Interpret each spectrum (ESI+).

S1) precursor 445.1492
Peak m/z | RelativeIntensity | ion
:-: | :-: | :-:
67.0549 | 7 | C5H7+
79.0549 | 8 | C6H7+
81.0705 | 9 | C6H9+
91.0547 | 11 | C7H7+
93.0703 | 8 | C7H9+
97.0654 | 19 | C6H9O+
105.0339 | 18 | C7H5O+
105.0703 | 9 | C8H9+
109.0650 | 13 | C7H9O+
109.1015 | 11 | C8H13+
119.0855 | 10 | C9H11+
125.0599 | 4 | 
129.0699 | 8 | C10H9+
133.0284 | 34 | C8H5O2+
137.0597 | 32 | C8H9O2+
137.0960 | 19 | C9H13O+
147.0803 | 13 | C10H11O+
150.0311 | 8 | 
151.0754 | 10 | C9H11O2+
161.0232 | 20 | C9H5O3+
161.0963 | 7 | C11H13O+
163.0755 | 7 | C10H11O2+
165.0539 | 15 | C9H9O3+
165.0909 | 100 | C10H13O2+
175.0749 | 12 | C11H11O2+
181.0857 | 26 | C10H13O3+
189.0905 | 6 | C12H13O2+
191.0699 | 10 | C11H11O3+
193.0496 | 26 | C10H9O4+
193.0859 | 9 | C11H13O3+
203.0699 | 7 | C12H11O3+
207.1017 | 13 | C12H15O3+
209.0803 | 22 | C11H13O4+
235.0957 | 18 | C13H15O4+
253.1069 | 40 | C13H17O5+
445.1487 | 38 | C23H25O9+ precursor
ID: Tentative composition C23H25O9+. Energy setting: 27.5.

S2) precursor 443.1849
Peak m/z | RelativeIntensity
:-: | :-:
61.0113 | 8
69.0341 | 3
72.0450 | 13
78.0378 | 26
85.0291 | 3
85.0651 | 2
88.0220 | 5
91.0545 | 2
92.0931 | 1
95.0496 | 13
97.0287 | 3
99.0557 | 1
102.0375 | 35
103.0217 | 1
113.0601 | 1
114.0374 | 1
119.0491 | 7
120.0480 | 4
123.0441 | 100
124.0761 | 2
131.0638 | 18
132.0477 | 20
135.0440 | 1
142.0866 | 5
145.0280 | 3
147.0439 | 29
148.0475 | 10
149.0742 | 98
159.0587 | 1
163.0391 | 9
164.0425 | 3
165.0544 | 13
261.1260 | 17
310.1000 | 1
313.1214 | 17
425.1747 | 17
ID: Neutral losses: H2O to 425.1747. Ranked ion formulas (unconfirmed): C20H31N2O7S+ (score 0.77, explains 88%). The first would be C20H30N2O7S as [M+H]+. If C20H31N2O7S+: main product ions: 425.1747 C20H29N2O6S+, 313.1214 C14H21N2O4S+, 261.1260 C11H21N2O3S+, 165.0544 C9H9O3+, 163.0391 C9H7O3+, 149.0742 C5H13N2OS+, 147.0439 C9H7O2+, 142.0866 C7H12NO2+, 132.0477 C5H10NOS+, 131.0638 C5H11N2S+, 123.0441 C7H7O2+, 119.0491 C8H7O+, 102.0375 C4H8NS+, 95.0496 C6H7O+, 88.0220 C3H6NS+, 78.0378 C2H8NS+, 72.0450 C3H6NO+, 61.0113 C2H5S+. Energy setting: 27.5.

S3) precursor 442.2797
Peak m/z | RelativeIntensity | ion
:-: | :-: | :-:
55.0548 | 2 | 
57.0342 | 9 | C3H5O+
58.0659 | 35 | C3H8N+
59.0498 | 1 | 
59.0737 | 15 | 
60.0815 | 10 | C3H10N+
67.0550 | 5 | C5H7+
75.0445 | 5 | C3H7O2+
79.0547 | 6 | C6H7+
81.0340 | 1 | 
81.0704 | 5 | C6H9+
83.0494 | 2 | 
85.0291 | 3 | 
87.0445 | 7 | C4H7O2+
91.0545 | 4 | C7H7+
93.0702 | 3 | 
95.0857 | 3 | 
105.0699 | 2 | 
119.0853 | 2 | 
129.0695 | 1 | 
131.0701 | 2 | 
144.1018 | 9 | C7H14NO2+
162.1123 | 5 | C7H16NO3+
236.1488 | 100 | C10H22NO5+
424.2678 | 12 | 
442.2791 | 59 | C23H40NO7+ precursor
ID: Tentative composition C23H40NO7+. Energy setting: 27.5.

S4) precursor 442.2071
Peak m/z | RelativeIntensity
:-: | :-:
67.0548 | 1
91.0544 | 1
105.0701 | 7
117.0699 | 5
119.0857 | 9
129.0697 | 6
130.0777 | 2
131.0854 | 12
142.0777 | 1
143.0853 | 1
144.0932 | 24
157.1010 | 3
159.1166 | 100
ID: Ranked ion formulas (unconfirmed): C21H32NO9+ (score 0.87, explains 100%). The first would be C21H28O9 as [M+NH4]+. If C21H32NO9+: main product ions: 159.1166 C12H15+, 131.0854 C10H11+, 129.0697 C10H9+, 119.0857 C9H11+, 117.0699 C9H9+, 105.0701 C8H9+. Energy setting: 27.5.

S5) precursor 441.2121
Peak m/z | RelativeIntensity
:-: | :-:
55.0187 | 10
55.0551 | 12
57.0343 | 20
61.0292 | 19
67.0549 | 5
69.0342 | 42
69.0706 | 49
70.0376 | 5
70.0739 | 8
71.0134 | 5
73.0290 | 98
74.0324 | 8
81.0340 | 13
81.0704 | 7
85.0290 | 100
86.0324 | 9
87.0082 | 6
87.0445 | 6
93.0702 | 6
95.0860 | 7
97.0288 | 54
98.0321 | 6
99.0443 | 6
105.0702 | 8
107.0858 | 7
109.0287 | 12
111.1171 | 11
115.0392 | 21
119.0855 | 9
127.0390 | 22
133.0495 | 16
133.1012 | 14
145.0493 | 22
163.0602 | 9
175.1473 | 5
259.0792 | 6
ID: Low-mass fragments fit 163.0602 C6H11O5+, 133.1012 C10H13+, 133.0495 C5H9O4+, 127.0390 C6H7O3+, 119.0855 C9H11+, 115.0392 C5H7O3+, 111.1171 C8H15+, 109.0287 C6H5O2+, 107.0858 C8H11+, 105.0702 C8H9+, 99.0443 C5H7O2+, 97.0288 C5H5O2+, 95.0860 C7H11+, 93.0702 C7H9+, 87.0445 C4H7O2+, 87.0082 C3H3O3+, 85.0290 C4H5O2+, 81.0704 C6H9+, 81.0340 C5H5O+. Energy setting: 27.5.

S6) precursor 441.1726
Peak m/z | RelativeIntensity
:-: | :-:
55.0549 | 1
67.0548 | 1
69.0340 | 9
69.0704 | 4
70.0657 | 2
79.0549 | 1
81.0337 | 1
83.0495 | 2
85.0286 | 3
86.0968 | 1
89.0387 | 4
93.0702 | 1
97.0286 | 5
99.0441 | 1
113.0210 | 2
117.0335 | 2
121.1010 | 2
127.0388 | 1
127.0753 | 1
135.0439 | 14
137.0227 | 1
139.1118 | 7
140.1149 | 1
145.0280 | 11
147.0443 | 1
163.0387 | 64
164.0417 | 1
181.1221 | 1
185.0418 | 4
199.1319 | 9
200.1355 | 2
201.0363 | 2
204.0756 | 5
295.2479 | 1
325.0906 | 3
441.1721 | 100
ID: Low-mass fragments fit 139.1118 C9H15O+, 97.0286 C5H5O2+, 89.0387 C7H5+, 85.0286 C4H5O2+, 69.0704 C5H9+, 69.0340 C4H5O+. Energy setting: 27.5.

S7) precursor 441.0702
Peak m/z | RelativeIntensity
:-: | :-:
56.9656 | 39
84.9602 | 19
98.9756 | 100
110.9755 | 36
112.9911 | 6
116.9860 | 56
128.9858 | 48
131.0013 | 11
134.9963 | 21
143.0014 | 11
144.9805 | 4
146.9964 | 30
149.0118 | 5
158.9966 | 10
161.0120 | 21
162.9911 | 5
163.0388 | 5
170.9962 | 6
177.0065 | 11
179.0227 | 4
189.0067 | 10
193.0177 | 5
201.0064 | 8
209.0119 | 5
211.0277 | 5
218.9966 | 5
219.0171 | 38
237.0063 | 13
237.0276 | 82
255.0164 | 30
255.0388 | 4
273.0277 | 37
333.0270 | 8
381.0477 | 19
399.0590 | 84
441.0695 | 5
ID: Likely calcium adduct ion: CaC17H21O11+. Energy setting: 27.5.

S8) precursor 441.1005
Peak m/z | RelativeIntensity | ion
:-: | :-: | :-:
55.0187 | 3 | 
57.0342 | 5 | C3H5O+
61.0292 | 4 | 
69.0342 | 18 | C4H5O+
71.0499 | 1 | 
73.0291 | 3 | 
81.0341 | 4 | C5H5O+
84.0450 | 2 | 
85.0289 | 67 | C4H5O2+
91.0393 | 2 | 
97.0287 | 26 | C5H5O2+
98.9845 | 100 | H4O4P+
99.0444 | 6 | C5H7O2+
101.0233 | 1 | 
102.0555 | 2 | 
109.0286 | 10 | C6H5O2+
115.0395 | 2 | 
116.9949 | 3 | 
127.0390 | 31 | C6H7O3+
145.0494 | 20 | C6H9O4+
163.0600 | 7 | C6H11O5+
225.0155 | 6 | C6H10O7P+
243.0257 | 1 | 
261.0366 | 19 | C6H14O9P+
ID: C12H26O15P+; most likely C12H25O15P as [M+H]+. No structure assigned. Energy setting: 27.5.

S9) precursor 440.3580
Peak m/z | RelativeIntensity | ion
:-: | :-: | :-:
55.0550 | 2 | 
57.0707 | 41 | C4H9+
69.0706 | 2 | 
71.0862 | 35 | C5H11+
73.0654 | 6 | C4H9O+
79.0551 | 1 | 
81.0702 | 1 | 
83.0859 | 2 | 
85.1017 | 27 | C6H13+
87.0442 | 2 | 
89.0602 | 100 | C4H9O2+
91.0547 | 1 | 
93.0704 | 2 | 
97.1020 | 1 | 
107.0704 | 2 | 
107.0862 | 1 | 
117.0910 | 1 | 
133.0858 | 26 | C6H13O3+
141.1641 | 2 | 
177.1124 | 11 | C8H17O4+
185.1897 | 2 | 
196.1252 | 1 | 
229.2153 | 8 | 
273.2415 | 2 | 
283.1758 | 11 | C12H27O7+
379.3041 | 2 | 
423.3312 | 32 | C22H47O7+ loss of NH3
ID: Tentatively CCCCCCCCCCOCCOCCOCCOCCOCCOCCO or a related isomer (C22H46O7, [M+NH4]+). Class: Organooxygen compounds. Energy setting: 27.5.
Candidates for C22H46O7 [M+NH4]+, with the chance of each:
CCCCCCCCCCOCCOCCOCCOCCOCCOCCO (0.64)
CC(C)CCCCCCCOCCOCCOCCOCCOCCOCCO (0.06)
something else (0.30)

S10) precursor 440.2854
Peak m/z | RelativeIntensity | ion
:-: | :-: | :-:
55.0550 | 68 | C4H7+
57.0706 | 20 | C4H9+
67.0549 | 51 | C5H7+
69.0342 | 35 | C4H5O+
69.0705 | 80 | C5H9+
73.0290 | 23 | C3H5O2+
79.0548 | 20 | C6H7+
81.0339 | 20 | C5H5O+
81.0704 | 68 | C6H9+
83.0861 | 81 | C6H11+
85.0289 | 82 | C4H5O2+
85.0650 | 22 | C5H9O+
87.0080 | 18 | C3H3O3+
91.0547 | 31 | C7H7+
93.0702 | 41 | C7H9+
95.0859 | 85 | C7H11+
97.0287 | 40 | C5H5O2+
97.0651 | 48 | C6H9O+
97.1016 | 62 | C7H13+
105.0702 | 21 | C8H9+
107.0857 | 43 | C8H11+
109.1016 | 63 | C8H13+
111.0807 | 20 | C7H11O+
119.0856 | 25 | C9H11+
121.1015 | 38 | C9H13+
123.1168 | 36 | C9H15+
127.0387 | 30 | C6H7O3+
133.1009 | 49 | C10H13+
147.1169 | 25 | C11H15+
163.0388 | 29 | C9H7O3+
189.1636 | 87 | C14H21+
207.1745 | 54 | C14H23O+
225.1844 | 87 | C14H25O2+
243.1950 | 100 | C14H27O3+
260.0990 | 25 | 
261.2057 | 30 | C14H29O4+
ID: Tentative composition C20H42NO9+. Energy setting: 27.5.

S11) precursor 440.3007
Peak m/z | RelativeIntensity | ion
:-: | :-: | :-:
55.0187 | 15 | C3H3O+
55.0551 | 46 | C4H7+
67.0549 | 27 | C5H7+
69.0706 | 20 | C5H9+
79.0547 | 43 | C6H7+
81.0704 | 65 | C6H9+
83.0497 | 13 | C5H7O+
83.0861 | 23 | C6H11+
91.0546 | 22 | C7H7+
93.0702 | 25 | C7H9+
95.0495 | 23 | C6H7O+
95.0858 | 13 | C7H11+
97.1015 | 34 | C7H13+
105.0702 | 18 | C8H9+
107.0493 | 10 | C7H7O+
107.0859 | 20 | C8H11+
109.0650 | 9 | C7H9O+
109.1014 | 10 | C8H13+
111.0443 | 17 | C6H7O2+
117.0700 | 17 | C9H9+
119.0856 | 28 | C9H11+
121.0649 | 11 | C8H9O+
121.1012 | 11 | C9H13+
123.0806 | 11 | C8H11O+
125.0960 | 20 | C8H13O+
131.0854 | 12 | C10H11+
135.0806 | 9 | C9H11O+
135.1165 | 7 | C10H15+
145.1011 | 16 | C11H13+
147.0802 | 19 | C10H11O+
163.1117 | 13 | C11H15O+
181.1225 | 7 | C11H17O2+
189.1115 | 10 | C9H17O4+
227.1279 | 7 | C12H19O4+
273.1849 | 22 | 
291.1950 | 100 | C18H27O3+
ID: C24H42NO6+; most likely C24H38O6 as [M+NH4]+. No structure assigned. Energy setting: 27.5.

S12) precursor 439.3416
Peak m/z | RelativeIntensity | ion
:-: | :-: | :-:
55.0550 | 28 | C4H7+
57.0342 | 16 | C3H5O+
57.0707 | 87 | C4H9+
67.0549 | 53 | C5H7+
69.0706 | 32 | C5H9+
71.0861 | 41 | C5H11+
79.0548 | 15 | C6H7+
81.0703 | 78 | C6H9+
83.0861 | 15 | C6H11+
85.1017 | 14 | C6H13+
89.0602 | 37 | 
91.0547 | 16 | C7H7+
93.0703 | 21 | C7H9+
95.0857 | 81 | C7H11+
105.0702 | 20 | C8H9+
107.0859 | 31 | C8H11+
109.1015 | 56 | C8H13+
119.0855 | 30 | C9H11+
121.1014 | 20 | C9H13+
123.1168 | 18 | C9H15+
131.0856 | 8 | C10H11+
133.0860 | 17 | 
133.1015 | 19 | C10H13+
135.0808 | 11 | C9H11O+
135.1168 | 19 | C10H15+
137.1324 | 8 | C10H17+
145.1014 | 17 | C11H13+
147.1168 | 8 | C11H15+
149.1327 | 7 | C11H17+
157.1011 | 19 | C12H13+
159.1169 | 14 | C12H15+
161.1317 | 7 | C12H17+
201.1630 | 7 | C15H21+
239.1485 | 16 | 
313.2730 | 100 | C19H37O3+
421.3433 | 21 | 
ID: Tentative composition C26H47O5+. Energy setting: 27.5.

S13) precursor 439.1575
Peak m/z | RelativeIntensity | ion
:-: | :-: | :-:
69.0342 | 2 | C4H5O+
83.0110 | 1 | C2H4NaO2+
83.0495 | 1 | C5H7O+
85.0288 | 2 | C4H5O2+
91.0546 | 1 | C7H7+
95.0107 | 4 | C3H4NaO2+
96.0186 | 1 | 
97.0288 | 2 | C5H5O2+
105.0697 | 1 | C8H9+
112.0133 | 1 | 
113.0212 | 4 | C3H6NaO3+
119.0491 | 1 | C8H7O+
123.0443 | 1 | C7H7O2+
127.0387 | 1 | C6H7O3+
135.0441 | 1 | C8H7O2+
137.0233 | 2 | C7H5O3+
145.0284 | 2 | C9H5O2+
147.0438 | 4 | C9H7O2+
157.0468 | 1 | C5H10NaO4+
163.0389 | 5 | C9H7O3+
167.0321 | 1 | C6H8NaO4+
173.0600 | 1 | C11H9O2+
185.0420 | 5 | C6H10NaO5+
201.0377 | 2 | C6H10NaO6+
202.0603 | 6 | C10H11NaO3+•
203.0527 | 1 | C6H12NaO6+
259.0775 | 1 | 
277.1060 | 1 | 
325.0903 | 1 | C13H18NaO8+
439.1576 | 100 | C19H28NaO10+ precursor
ID: Tentative composition C19H28NaO10+. Energy setting: 27.5.

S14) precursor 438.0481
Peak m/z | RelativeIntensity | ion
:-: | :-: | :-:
55.0550 | 3 | 
69.0341 | 14 | C4H5O+
72.9377 | 11 | 
81.0338 | 9 | 
83.0494 | 3 | 
85.0290 | 10 | C4H5O2+
90.9481 | 15 | 
97.0288 | 13 | 
99.0447 | 4 | C5H7O2+
117.0338 | 6 | 
128.9629 | 3 | 
132.9581 | 17 | 
135.0441 | 26 | C8H7O2+
144.9587 | 5 | 
145.0285 | 18 | C9H5O2+
146.9741 | 3 | 
150.9684 | 5 | 
158.9735 | 20 | 
162.9681 | 5 | 
163.0388 | 100 | C9H7O3+
176.9845 | 12 | 
188.9841 | 4 | 
198.9691 | 5 | 
216.9794 | 3 | 
223.1331 | 5 | 
234.9682 | 33 | 
234.9904 | 19 | 
248.9476 | 4 | 
252.9792 | 75 | C10H6Cl2F3+
276.9799 | 4 | 
302.9946 | 11 | C14H8Cl2F3+
312.9789 | 11 | C15H6Cl2F3+
330.9893 | 6 | C15H8Cl2F3O+
349.0011 | 3 | 
379.0101 | 10 | C16H12Cl2F3O3+ loss of C2H5NO
397.0225 | 59 | C16H14Cl2F3O4+ loss of C2H3N
ID: Tentative composition C18H17Cl2F3NO4+. Energy setting: 27.5.

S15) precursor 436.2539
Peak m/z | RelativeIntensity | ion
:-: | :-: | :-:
55.0551 | 12 | C4H7+
67.0549 | 35 | C5H7+
69.0706 | 15 | C5H9+
79.0547 | 23 | C6H7+
81.0704 | 61 | C6H9+
85.0289 | 19 | C4H5O2+
91.0546 | 22 | C7H7+
93.0702 | 43 | C7H9+
95.0859 | 44 | C7H11+
97.0652 | 14 | C6H9O+
105.0701 | 36 | C8H9+
107.0858 | 34 | C8H11+
109.0651 | 18 | C7H9O+
109.1014 | 37 | C8H13+
119.0492 | 13 | C8H7O+
119.0856 | 39 | C9H11+
127.0753 | 14 | C7H11O2+
131.0855 | 12 | C10H11+
133.1009 | 20 | C10H13+
135.1169 | 21 | C10H15+
137.0596 | 15 | C8H9O2+
147.0438 | 40 | C9H7O2+
147.1163 | 11 | C11H15+
148.0474 | 26 | 
153.0181 | 100 | C7H5O4+
153.1268 | 11 | C10H17O+
154.0215 | 54 | 
161.1322 | 50 | C12H17+
175.1480 | 15 | C13H19+
185.1325 | 13 | C14H17+
203.1425 | 20 | C14H19O+
221.1533 | 35 | C14H21O2+
239.1638 | 66 | C14H23O3+
257.1743 | 32 | C14H25O4+
273.0749 | 36 | 
274.0788 | 96 | 
ID: Tentative composition C20H38NO9+. Energy setting: 27.5.

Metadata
Study organism: Alsophila spinulosa
MS platform: Q Exactive
Data set: Reference metabolome of Alsophila spinulosa, several tissues, redundant spectra removed
